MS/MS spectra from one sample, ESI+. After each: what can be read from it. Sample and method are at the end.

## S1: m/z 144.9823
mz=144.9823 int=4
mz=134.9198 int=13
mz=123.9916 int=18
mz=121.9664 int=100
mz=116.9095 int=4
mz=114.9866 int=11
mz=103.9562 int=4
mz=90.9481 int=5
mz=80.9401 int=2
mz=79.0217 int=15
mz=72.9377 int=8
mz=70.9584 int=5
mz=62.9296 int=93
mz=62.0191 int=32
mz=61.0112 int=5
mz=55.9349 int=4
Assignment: Likely inorganic or metal-containing ion. The spectrum may be mixed. Eluted at 40 s. Energy setting: 57.

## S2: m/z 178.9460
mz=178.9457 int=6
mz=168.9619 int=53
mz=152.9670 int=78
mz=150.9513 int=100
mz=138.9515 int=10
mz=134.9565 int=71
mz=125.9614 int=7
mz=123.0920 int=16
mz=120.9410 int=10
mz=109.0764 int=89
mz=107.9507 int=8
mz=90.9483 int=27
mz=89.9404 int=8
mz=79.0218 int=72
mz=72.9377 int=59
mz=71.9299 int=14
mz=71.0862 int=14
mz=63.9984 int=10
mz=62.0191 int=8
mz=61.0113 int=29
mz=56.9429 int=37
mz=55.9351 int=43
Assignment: Likely iron adduct ion: FeC3H7O3S+. The spectrum may be mixed. Eluted at 43 s. Energy setting: 57.

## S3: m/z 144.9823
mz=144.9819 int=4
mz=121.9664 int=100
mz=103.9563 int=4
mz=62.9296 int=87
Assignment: Likely inorganic or metal-containing ion. Eluted at 44 s. Energy setting: 57.

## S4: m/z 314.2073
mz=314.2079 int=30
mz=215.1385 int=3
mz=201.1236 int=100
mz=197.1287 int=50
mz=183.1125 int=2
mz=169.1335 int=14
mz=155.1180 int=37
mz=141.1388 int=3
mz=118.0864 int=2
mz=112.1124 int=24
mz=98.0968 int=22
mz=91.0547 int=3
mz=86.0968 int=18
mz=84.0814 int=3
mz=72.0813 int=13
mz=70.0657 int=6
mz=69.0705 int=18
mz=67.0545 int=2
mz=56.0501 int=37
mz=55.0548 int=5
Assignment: Ion C15H28N3O4+, likely [M+H]+ of C15H27N3O4; structure open. Class: Carboxylic acids and derivatives. Eluted at 41 s. Energy setting: 57.
Peaks:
  m/z 314.2079 C15H28N3O4+ (precursor)
  m/z 201.1236 C9H17N2O3+
  m/z 197.1287 C10H17N2O2+
  m/z 169.1335 C9H17N2O+
  m/z 155.1180 C8H15N2O+
  m/z 112.1124 C7H14N+
  m/z 98.0968 C6H12N+
  m/z 86.0968 C5H12N+
  m/z 72.0813 C4H10N+
  m/z 70.0657 C4H8N+
  m/z 69.0705 C5H9+
  m/z 56.0501 C3H6N+
  m/z 55.0548 C4H7+

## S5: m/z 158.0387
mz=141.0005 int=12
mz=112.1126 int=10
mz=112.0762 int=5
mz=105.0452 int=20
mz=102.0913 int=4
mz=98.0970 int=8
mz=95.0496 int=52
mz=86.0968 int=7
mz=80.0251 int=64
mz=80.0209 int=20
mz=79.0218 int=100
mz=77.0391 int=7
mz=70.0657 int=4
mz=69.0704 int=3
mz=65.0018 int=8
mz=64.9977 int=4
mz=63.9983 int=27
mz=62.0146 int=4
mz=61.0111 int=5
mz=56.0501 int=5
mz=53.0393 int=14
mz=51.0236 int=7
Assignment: The ion is C4H13O2S2+. The selected precursor is its M+1 isotope peak. Eluted at 41 s. Energy setting: 57.

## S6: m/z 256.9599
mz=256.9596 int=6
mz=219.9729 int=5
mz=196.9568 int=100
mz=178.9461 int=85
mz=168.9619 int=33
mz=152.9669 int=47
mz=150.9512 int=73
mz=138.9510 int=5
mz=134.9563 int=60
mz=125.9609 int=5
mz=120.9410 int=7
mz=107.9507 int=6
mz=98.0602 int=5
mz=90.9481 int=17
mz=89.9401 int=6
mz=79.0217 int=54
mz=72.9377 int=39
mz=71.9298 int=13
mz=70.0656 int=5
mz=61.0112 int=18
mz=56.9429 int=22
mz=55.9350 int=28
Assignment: Likely inorganic or metal-containing ion. Eluted at 43 s. Energy setting: 57.

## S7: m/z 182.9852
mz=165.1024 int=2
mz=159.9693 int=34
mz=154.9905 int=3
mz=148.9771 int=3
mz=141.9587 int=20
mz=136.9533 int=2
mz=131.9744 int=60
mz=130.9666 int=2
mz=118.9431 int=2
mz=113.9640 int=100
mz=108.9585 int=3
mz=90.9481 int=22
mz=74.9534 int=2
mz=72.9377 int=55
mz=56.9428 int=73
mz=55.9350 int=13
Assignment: Likely inorganic or metal-containing ion. Eluted at 45 s. Energy setting: 57.

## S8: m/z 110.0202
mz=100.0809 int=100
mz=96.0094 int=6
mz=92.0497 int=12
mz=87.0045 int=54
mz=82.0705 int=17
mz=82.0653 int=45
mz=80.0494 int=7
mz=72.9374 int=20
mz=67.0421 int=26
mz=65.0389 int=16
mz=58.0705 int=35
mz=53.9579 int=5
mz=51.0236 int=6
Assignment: Likely magnesium adduct ion: MgC2H4N3O+. This scan alone may not settle the call. Eluted at 45 s. Energy setting: 57.

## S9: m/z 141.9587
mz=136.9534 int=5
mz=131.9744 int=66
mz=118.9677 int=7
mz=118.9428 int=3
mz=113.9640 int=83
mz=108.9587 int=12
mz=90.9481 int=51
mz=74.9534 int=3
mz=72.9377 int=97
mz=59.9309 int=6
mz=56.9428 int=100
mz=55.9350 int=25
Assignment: Likely inorganic or metal-containing ion. Eluted at 44 s. Energy setting: 57.

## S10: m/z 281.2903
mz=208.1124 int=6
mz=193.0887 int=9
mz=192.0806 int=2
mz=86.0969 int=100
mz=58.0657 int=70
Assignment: Fragments with one fitting formula: 58.0657 C3H8N+. No confident formula. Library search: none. The spectrum may be mixed. Eluted at 44 s. Energy setting: 57.

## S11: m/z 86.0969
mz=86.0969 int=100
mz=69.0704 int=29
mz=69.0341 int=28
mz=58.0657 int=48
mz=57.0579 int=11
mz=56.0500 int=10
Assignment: Best ion formula, uncertain: C5H12N+. Eluted at 40 s. Energy setting: 57.
Chance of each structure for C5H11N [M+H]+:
  0.12 2-ethyl-2-methylaziridine, CCC1(C)CN1
  0.06 1-ethyl-2-methylaziridine, CCN1CC1C
  0.03 2-ethyl-3-methylaziridine, CCC1NC1C
  0.79 something else
Peaks:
  m/z 86.0969 C5H12N+ (precursor)
  m/z 69.0704 C5H9+
  m/z 58.0657 C3H8N+
  m/z 56.0500 C3H6N+

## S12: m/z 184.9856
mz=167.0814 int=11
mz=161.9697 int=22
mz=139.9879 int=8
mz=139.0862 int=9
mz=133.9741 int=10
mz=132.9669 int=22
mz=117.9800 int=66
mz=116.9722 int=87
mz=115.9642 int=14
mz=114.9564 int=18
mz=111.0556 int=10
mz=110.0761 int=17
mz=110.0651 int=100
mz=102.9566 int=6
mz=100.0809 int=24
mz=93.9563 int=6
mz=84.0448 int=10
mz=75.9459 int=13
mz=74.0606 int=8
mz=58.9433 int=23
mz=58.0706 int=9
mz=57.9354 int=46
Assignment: Likely inorganic or metal-containing ion. This scan alone may not settle the call. Eluted at 45 s. Energy setting: 57.

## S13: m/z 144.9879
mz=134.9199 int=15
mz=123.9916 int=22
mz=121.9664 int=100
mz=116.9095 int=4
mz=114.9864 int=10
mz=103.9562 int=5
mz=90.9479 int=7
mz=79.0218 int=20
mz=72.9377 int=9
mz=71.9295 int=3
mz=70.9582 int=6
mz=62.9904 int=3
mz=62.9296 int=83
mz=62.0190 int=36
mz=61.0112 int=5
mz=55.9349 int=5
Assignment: Likely inorganic or metal-containing ion. Eluted at 39 s. Energy setting: 57.

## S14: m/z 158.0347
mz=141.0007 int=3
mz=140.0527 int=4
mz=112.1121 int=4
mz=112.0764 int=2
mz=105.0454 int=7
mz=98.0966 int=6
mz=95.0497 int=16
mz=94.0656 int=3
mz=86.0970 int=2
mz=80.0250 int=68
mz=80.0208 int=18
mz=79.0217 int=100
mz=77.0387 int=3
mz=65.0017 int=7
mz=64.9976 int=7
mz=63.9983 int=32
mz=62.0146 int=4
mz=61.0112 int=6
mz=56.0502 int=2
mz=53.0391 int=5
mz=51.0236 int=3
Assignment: Fragments with one fitting formula: 105.0454 C6H5N2+, 95.0497 C6H7O+, 80.0250 C3H2N3+. No confident formula. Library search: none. The spectrum may be mixed. Eluted at 39 s. Energy setting: 57.

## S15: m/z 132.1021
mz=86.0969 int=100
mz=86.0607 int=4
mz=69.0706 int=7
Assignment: [M+H]+ of C6H13NO2; a weak lead is Isoleucine, CCC(C)C(N)C(=O)O or something close to it. Class: Carboxylic acids and derivatives. Eluted at 44 s. Energy setting: 57.
Chance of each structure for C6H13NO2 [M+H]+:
  0.53 Isoleucine, CCC(C)C(N)C(=O)O
  0.09 Leucine, CC(C)CC(N)C(=O)O
  0.03 Norleucine, CCCCC(N)C(=O)O
  0.35 something else
Peaks:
  m/z 86.0969 C5H12N+
  m/z 69.0706 C5H9+

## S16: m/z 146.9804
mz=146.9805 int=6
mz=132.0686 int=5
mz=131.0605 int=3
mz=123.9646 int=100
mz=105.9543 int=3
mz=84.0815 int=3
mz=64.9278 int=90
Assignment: Likely inorganic or metal-containing ion. Eluted at 46 s. Energy setting: 57.

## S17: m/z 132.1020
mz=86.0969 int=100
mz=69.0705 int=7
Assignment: [M+H]+ of C6H13NO2; a weak lead is Isoleucine, CCC(C)C(N)C(=O)O or something close to it. Class: Carboxylic acids and derivatives. Eluted at 40 s. Energy setting: 57.
Chance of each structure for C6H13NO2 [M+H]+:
  0.53 Isoleucine, CCC(C)C(N)C(=O)O
  0.09 Leucine, CC(C)CC(N)C(=O)O
  0.03 Norleucine, CCCCC(N)C(=O)O
  0.35 something else
Peaks:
  m/z 86.0969 C5H12N+
  m/z 69.0705 C5H9+

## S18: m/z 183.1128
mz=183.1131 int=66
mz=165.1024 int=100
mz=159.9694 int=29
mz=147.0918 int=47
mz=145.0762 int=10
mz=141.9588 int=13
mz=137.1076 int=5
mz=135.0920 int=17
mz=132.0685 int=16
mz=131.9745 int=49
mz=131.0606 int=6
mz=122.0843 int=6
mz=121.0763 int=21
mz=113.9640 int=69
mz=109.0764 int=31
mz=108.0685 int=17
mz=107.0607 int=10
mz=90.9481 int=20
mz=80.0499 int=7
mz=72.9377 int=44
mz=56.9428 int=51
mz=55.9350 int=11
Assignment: The ion is C9H15N2O2+. Eluted at 41 s. Energy setting: 57.

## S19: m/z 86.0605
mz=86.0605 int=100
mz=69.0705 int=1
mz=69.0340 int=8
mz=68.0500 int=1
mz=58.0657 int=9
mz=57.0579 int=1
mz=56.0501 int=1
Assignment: Ion C4H8NO+, likely [M+H]+ of C4H7NO; structure open. Eluted at 42 s. Energy setting: 57.
Chance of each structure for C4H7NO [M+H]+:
  0.15 2-Pyrrolidinone, OC1=NCCC1
  0.85 something else
Peaks:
  m/z 86.0605 C4H8NO+ (precursor)
  m/z 69.0340 C4H5O+
  m/z 68.0500 C4H6N+
  m/z 58.0657 C3H8N+
  m/z 56.0501 C3H6N+

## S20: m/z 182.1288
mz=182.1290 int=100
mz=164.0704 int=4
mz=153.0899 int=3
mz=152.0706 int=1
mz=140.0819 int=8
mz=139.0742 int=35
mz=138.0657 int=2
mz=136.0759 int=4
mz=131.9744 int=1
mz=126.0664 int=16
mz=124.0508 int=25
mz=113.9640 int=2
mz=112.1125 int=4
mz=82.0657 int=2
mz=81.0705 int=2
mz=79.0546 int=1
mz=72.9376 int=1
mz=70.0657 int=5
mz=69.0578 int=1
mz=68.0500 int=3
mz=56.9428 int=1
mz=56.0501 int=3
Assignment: Ion C9H16N3O+, likely [M+H]+ of C9H15N3O; structure open. Eluted at 42 s. Energy setting: 57.
Peaks:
  m/z 182.1290 C9H16N3O+ (precursor)
  m/z 140.0819 C6H10N3O+
  m/z 139.0742 C6H9N3O+•
  m/z 138.0657 C6H8N3O+
  m/z 136.0759 C8H10NO+
  m/z 126.0664 C5H8N3O+
  m/z 124.0508 C5H6N3O+
  m/z 112.1125 C7H14N+
  m/z 82.0657 C5H8N+
  m/z 81.0705 C6H9+
  m/z 70.0657 C4H8N+
  m/z 68.0500 C4H6N+
  m/z 56.0501 C3H6N+

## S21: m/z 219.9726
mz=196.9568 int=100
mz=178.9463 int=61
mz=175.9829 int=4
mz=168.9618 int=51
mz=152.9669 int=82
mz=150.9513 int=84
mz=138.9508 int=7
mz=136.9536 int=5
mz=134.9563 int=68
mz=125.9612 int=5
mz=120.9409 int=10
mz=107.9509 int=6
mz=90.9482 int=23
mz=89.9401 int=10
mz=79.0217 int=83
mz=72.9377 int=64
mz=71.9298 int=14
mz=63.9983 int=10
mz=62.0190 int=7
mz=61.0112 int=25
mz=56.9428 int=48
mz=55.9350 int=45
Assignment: Likely inorganic or metal-containing ion. Eluted at 42 s. Energy setting: 57.

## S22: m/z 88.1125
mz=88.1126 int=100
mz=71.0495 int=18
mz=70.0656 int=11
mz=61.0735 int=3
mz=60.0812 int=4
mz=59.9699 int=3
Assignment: Losses from the precursor: C2H4 to 60.0812. Fragments with one fitting formula: 60.0812 C3H10N+. No confident formula. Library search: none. Eluted at 45 s. Energy setting: 57.

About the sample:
Acquired on: Thermo Q Exactive HF hybrid Orbitrap
This injection: dose: 20 µM; treatment: Imipraminehydrochloride; run type: medium control; medium: Brain Heart Infusion; material: bacterial growth medium
Data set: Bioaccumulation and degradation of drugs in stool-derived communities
